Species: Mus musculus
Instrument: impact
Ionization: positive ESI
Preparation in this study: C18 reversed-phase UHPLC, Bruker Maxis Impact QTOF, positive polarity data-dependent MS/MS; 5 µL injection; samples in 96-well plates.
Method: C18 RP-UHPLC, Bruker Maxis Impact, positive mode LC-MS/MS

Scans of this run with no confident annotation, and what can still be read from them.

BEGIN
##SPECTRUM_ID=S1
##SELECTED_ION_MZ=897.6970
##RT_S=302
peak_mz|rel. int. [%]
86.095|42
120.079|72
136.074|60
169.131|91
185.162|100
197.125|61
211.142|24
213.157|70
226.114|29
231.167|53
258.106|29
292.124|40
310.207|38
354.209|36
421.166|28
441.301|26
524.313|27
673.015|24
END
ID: By mass alone: 86.095 C5H12N+. Possible markers: 86.095 (leucine or isoleucine immonium). No confident formula. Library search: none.

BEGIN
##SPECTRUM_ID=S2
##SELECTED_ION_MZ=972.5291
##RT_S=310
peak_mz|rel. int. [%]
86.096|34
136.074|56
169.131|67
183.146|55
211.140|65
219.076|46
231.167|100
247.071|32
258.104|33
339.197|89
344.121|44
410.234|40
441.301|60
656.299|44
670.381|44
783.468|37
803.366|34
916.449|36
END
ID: By mass alone: 86.096 C5H12N+. Possible markers: 86.096 (leucine or isoleucine immonium). No confident formula. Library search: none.

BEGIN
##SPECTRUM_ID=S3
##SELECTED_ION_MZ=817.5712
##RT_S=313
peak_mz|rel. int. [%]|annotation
245.150|2|
337.248|4|
355.258|100|C24H35O2+
356.261|27|
357.264|3|
373.268|57|C24H37O3+
374.272|16|
375.274|2|
END
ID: Tentatively cholic acid, CC(CCC(=O)O)C1CCC2C3C(O)CC4CC(O)CCC4(C)C3CC(O)C12C or a related isomer (C24H40O5, [2M+H]+). Another ion of the same compound would help confirm this.

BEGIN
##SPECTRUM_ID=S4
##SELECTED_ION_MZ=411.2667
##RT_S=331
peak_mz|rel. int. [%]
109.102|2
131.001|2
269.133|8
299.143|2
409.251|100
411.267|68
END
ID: Formula candidates: C30H35O+ (91% of fragment height). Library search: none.

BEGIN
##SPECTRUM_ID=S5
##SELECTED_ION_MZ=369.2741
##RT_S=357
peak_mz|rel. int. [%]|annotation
105.069|27|C8H9+
107.084|25|C8H11+
119.083|27|C9H11+
131.083|22|C10H11+
133.099|43|
145.099|47|C11H13+
147.114|33|
157.100|27|C12H13+
159.113|29|
161.131|24|C12H17+
171.113|21|
185.129|31|
199.144|30|
211.146|34|C16H19+
213.161|38|C16H21+
227.141|20|C16H19O+
227.175|20|
369.274|100|precursor
END
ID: C25H37O2+; most likely C25H40O4 as [M+H-2H2O]+. No structure assigned. This scan alone may not settle the call.

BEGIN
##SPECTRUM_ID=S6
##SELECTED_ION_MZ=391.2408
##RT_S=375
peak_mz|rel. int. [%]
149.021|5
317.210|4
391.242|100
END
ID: Ion formula probably C21H36NaO5+. This scan alone may not settle the call.

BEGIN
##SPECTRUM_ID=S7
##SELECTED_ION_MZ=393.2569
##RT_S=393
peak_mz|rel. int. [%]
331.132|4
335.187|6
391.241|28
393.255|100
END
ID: Ion formula probably C21H38NaO5+. This scan alone may not settle the call.

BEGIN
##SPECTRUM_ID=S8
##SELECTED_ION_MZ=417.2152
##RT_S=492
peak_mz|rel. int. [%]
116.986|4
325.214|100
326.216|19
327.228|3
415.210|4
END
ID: Formula candidates: C17H39O7P2+ (90% of fragment height). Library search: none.
